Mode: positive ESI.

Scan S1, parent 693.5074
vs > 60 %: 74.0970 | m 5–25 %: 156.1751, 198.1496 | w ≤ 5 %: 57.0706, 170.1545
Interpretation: Small ions: 156.1751 C10H22N+, 74.0970 C4H12N+. RT = 745 s

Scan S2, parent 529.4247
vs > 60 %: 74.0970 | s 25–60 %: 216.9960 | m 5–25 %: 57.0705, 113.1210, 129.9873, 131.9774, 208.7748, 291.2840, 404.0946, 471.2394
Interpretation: Small ions: 74.0970 C4H12N+, 57.0705 C4H9+. RT = 732 s

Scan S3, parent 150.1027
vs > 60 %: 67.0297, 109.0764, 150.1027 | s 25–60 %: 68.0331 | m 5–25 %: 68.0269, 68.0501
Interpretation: Ion formula C8H12N3+; adduct and structure open. This scan alone may not settle the call. RT = 949 s.
Assigned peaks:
- 67.0297 C3H3N2+ (loss of C5H9N)
- 68.0501 C4H6N+ (loss of C4H6N2)
- 109.0764 C6H9N2+ (loss of C2H3N)
- 150.1027 C8H12N3+ (precursor)

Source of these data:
Source given for the study: environmental samples
MS platform: Q Exactive HF
Preparation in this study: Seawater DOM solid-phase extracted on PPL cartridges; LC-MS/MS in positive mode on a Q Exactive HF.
Run details: setting: incubation experiment E2; method: LC-MS/MS positive mode, Q Exactive HF; extract: PPL solid-phase extraction; material: seawater dissolved organic matter
Title: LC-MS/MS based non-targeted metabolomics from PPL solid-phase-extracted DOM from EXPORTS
